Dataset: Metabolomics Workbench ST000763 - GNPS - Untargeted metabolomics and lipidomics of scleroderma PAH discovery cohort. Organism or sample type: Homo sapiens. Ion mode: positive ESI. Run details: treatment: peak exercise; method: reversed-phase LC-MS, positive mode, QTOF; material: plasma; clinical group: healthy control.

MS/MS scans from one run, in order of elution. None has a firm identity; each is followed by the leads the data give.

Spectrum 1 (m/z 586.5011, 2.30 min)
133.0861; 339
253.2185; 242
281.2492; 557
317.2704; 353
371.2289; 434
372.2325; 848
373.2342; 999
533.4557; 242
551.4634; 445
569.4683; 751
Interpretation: Ion formula C34H68NO6+; adduct and structure open. A better scan would help confirm this.

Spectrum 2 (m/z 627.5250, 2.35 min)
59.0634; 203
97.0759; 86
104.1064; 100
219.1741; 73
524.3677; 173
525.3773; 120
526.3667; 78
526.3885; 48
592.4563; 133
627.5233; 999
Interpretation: Fragments with one fitting formula: 104.1064 C5H14NO+, 97.0759 C5H9N2+. No formula scored well. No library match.

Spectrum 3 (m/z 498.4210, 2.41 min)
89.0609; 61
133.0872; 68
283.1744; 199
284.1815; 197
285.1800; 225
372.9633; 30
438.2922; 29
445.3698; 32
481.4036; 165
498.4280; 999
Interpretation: No formula scored well. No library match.

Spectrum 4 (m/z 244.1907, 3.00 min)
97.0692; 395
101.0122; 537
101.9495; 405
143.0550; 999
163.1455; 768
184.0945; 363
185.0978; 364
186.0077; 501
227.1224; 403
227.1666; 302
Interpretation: No formula scored well. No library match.

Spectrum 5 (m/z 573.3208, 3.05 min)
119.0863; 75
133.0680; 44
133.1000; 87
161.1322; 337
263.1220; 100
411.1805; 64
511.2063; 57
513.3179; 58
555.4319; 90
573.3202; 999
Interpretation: Fragments with one fitting formula: 161.1322 C12H17+, 119.0863 C9H11+. No formula scored well. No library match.

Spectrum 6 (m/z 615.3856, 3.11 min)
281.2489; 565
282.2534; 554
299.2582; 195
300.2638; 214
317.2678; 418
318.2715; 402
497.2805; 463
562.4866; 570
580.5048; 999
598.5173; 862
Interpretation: Ion formula C34H56NaO8+; adduct and structure open. Another ion of the same compound would help confirm this.

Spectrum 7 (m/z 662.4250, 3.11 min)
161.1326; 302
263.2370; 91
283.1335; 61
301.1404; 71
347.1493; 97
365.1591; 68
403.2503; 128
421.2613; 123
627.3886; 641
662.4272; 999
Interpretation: Mass differences fit H2O + NH3 to 627.3886. Ion formula probably C37H60NO9+.

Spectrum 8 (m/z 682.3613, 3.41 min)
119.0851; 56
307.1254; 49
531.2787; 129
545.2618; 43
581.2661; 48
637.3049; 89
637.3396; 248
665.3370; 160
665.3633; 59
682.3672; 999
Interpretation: Mass differences fit NH3 to 665.3370, CH3NO to 637.3396, C2H7N to 637.3049. Fragments with one fitting formula: 119.0851 C9H11+. Candidate ion formulas, none certain: C42H49N3NaO4+ (score 0.16, explains 78%). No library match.
